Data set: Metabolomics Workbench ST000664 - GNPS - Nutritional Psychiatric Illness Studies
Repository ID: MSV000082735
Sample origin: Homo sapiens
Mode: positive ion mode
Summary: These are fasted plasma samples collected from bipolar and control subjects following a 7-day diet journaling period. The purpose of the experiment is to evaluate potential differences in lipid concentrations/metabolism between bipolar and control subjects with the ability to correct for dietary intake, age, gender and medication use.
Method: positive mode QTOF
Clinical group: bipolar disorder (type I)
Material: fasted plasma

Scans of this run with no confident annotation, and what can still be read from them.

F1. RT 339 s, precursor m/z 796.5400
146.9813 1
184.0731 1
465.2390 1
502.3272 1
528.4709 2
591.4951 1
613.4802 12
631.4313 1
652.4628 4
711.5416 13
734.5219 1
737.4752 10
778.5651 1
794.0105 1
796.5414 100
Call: The ion is C42H80NNaO9P+. Estimated probability 0.96.
Fragment ions: 146.9813 C2H5NaO4P+ | 465.2390 C23H39NaO6P+ | 737.4752 C39H71NaO9P+ loss of C3H9N | 796.5414 C42H80NNaO9P+ precursor

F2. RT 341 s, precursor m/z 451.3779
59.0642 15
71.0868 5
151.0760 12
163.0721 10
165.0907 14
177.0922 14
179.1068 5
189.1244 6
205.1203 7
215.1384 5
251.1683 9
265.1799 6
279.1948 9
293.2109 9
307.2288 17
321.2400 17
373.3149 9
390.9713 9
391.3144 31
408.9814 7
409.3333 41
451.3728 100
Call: Losses from the precursor: C3H6 to 409.3333. Small ions: 71.0868 C5H11+. No confident formula. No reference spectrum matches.

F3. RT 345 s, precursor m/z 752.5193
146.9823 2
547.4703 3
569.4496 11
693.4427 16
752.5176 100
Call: The ion is C40H76NNaO8P+. Estimated probability 0.98.
Fragment ions: 146.9823 C2H5NaO4P+ | 752.5176 C40H76NNaO8P+ precursor

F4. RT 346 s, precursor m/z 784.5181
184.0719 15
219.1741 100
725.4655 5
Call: [M+H]+ of C48H69N3O6; best candidate, uncertain: Irganox 3114, CC(C)(C)c1cc(Cn2c(=O)n(Cc3cc(C(C)(C)C)c(O)c(C(C)(C)C)c3)c(=O)n(Cc3cc(C(C)(C)C)c(O)c(C(C)(C)C)c3)c2=O)cc(C(C)(C)C)c1O. Estimated probability 0.60.
Fragment ions: 184.0719 C7H10N3O3+ | 219.1741 C15H23O+
Possible structures for C48H69N3O6 [M+H]+ (probability): Irganox 3114, CC(C)(C)c1cc(Cn2c(=O)n(Cc3cc(C(C)(C)C)c(O)c(C(C)(C)C)c3)c(=O)n(Cc3cc(C(C)(C)C)c(O)c(C(C)(C)C)c3)c2=O)cc(C(C)(C)C)c1O 60% | CC(C)(C)c1cc(Cn2c(=O)n(Cc3cc(C(C)(C)C)c(O)c(C(C)(C)C)c3)c(=O)n(Cc3ccc(C(C)(C)C)c(O)c3C(C)(C)C)c2=O)cc(C(C)(C)C)c1O 3% | other 37%

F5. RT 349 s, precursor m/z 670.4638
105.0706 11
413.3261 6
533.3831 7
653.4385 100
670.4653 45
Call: Tentatively CCCCCCCCCCCCCCCCCC(=O)OCC(O)C1OC(c2ccc(C)cc2)OC2COC(c3ccc(C)cc3)OC21 or a related isomer (C40H60O7, [M+NH4]+). Estimated probability 0.59.
Fragment ions: 105.0706 C8H9+ | 413.3261 C24H45O5+ | 533.3831 C32H53O6+ | 653.4385 C40H61O7+ loss of NH3 | 670.4653 C40H64NO7+ precursor
Possible structures for C40H60O7 [M+NH4]+ (probability): CCCCCCCCCCCCCCCCCC(=O)OCC(O)C1OC(c2ccc(C)cc2)OC2COC(c3ccc(C)cc3)OC21 59% | other 41%

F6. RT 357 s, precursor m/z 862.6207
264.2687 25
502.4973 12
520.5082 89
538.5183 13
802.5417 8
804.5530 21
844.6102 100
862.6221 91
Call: A weak lead: Hex2Cer 34:1;O2, C46H87NO13, [M+H]+. Estimated probability 0.67.
Fragment ions: 264.2687 C18H34N+ | 502.4973 C34H64NO+ | 520.5082 C34H66NO2+ | 538.5183 C34H68NO3+ | 804.5530 C42H78NO13+ loss of C4H10 | 844.6102 C46H86NO12+ loss of H2O | 862.6221 C46H88NO13+ precursor

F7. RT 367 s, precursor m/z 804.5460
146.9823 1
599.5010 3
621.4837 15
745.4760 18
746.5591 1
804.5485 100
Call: C44H80NNaO8P+; most likely C44H80NO8P as [M+Na]+. No structure assigned. Estimated probability 0.74.
Fragment ions: 146.9823 C2H5NaO4P+ | 745.4760 C41H71NaO8P+ loss of C3H9N | 804.5485 C44H80NNaO8P+ precursor

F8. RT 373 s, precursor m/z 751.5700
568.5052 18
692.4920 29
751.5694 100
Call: The ion is C41H81N2NaO6P+.

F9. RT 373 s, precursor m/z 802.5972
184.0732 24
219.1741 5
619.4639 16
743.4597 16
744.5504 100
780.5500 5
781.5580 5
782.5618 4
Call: Ion formula probably C44H85NO9P+. This scan alone may not settle the call. Estimated probability 0.63.
Fragment ions: 184.0732 C5H15NO4P+ | 219.1741 C15H23O+ | 744.5504 C41H79NO8P+ loss of C3H6O

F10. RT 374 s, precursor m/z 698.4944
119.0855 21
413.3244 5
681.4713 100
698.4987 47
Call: Ion formula probably C42H68NO7+. Estimated probability 0.58.
Fragment ions: 119.0855 C9H11+ | 413.3244 C24H45O5+ | 681.4713 C42H65O7+ loss of NH3 | 698.4987 C42H68NO7+ precursor
Possible structures for C42H64O7 [M+NH4]+ (probability): CCCCCCCCCCCCCCCCCC(=O)OCC(O)C1OC(c2ccc(C)c(C)c2)OC2COC(c3ccc(C)c(C)c3)OC21 14% | other 86%

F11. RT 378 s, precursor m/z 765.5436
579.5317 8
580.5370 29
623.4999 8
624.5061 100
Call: Ion formula probably C40H79NO10P+. The selected precursor is its M+1 isotope peak.

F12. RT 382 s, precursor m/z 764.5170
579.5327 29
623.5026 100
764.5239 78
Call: The ion is C43H75NO8P+.

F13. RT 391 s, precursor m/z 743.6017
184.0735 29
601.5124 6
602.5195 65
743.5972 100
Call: Ranked ion formulas (unconfirmed): C42H84N2O6P+ (89% of fragment height). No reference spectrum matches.

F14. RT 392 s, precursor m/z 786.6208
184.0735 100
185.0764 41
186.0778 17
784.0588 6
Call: Ion formula probably C45H87NO7P+.

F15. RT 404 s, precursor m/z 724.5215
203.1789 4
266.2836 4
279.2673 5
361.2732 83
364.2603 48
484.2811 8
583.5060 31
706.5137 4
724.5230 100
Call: A weak lead: PE O-36:5, C41H74NO7P, [M+H]+. Estimated probability 0.59.
Fragment ions: 203.1789 C15H23+ | 266.2836 C18H36N+ | 279.2673 C19H35O+ | 361.2732 C23H37O3+ | 364.2603 C18H39NO4P+ | 484.2811 C25H43NO6P+ | 583.5060 C39H67O3+ | 706.5137 C41H73NO6P+ loss of H2O | 724.5230 C41H75NO7P+ precursor

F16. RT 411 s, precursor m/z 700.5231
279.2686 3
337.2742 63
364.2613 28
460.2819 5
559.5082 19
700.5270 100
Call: A weak lead: PE O-34:3, C39H74NO7P, [M+H]+. Estimated probability 0.58.
Fragment ions: 279.2686 C19H35O+ | 337.2742 C21H37O3+ | 364.2613 C18H39NO4P+ | 460.2819 C23H43NO6P+ | 559.5082 C37H67O3+ | 700.5270 C39H75NO7P+ precursor

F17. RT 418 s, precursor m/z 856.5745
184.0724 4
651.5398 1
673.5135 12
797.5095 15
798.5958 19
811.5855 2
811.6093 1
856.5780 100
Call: The ion is C48H84NNaO8P+. Class: Glycerophospholipids. Estimated probability 0.91.
Fragment ions: 797.5095 C45H75NaO8P+ loss of C3H9N | 856.5780 C48H84NNaO8P+ precursor

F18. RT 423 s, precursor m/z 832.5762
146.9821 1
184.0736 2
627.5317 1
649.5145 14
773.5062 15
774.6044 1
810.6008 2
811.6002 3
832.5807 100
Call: C46H84NNaO8P+; most likely C46H84NO8P as [M+Na]+. No structure assigned. Estimated probability 0.79.
Fragment ions: 146.9821 C2H5NaO4P+ | 773.5062 C43H75NaO8P+ loss of C3H9N | 832.5807 C46H84NNaO8P+ precursor

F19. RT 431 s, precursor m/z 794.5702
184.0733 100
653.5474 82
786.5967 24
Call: Ion formula probably C45H81NO8P+. This scan alone may not settle the call.

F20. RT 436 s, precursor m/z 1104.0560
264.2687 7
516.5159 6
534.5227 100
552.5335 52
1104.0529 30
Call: Ion formula probably C70H139N2O6+. Some main peaks are unassigned, so the spectrum may be mixed.

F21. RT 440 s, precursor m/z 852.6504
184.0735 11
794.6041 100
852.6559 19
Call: Ion formula probably C49H91NO8P+. This scan alone may not settle the call. Estimated probability 0.66.
Fragment ions: 184.0735 C5H15NO4P+ | 794.6041 C46H85NO7P+ loss of C3H6O | 852.6559 C49H91NO8P+ precursor

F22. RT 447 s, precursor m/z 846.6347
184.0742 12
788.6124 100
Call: A weak lead: PC O-42:7, C50H88NO7P, [M+H]+. This scan alone may not settle the call. Estimated probability 0.69.
Fragment ions: 184.0742 C5H15NO4P+ | 788.6124 C48H85O6P+•
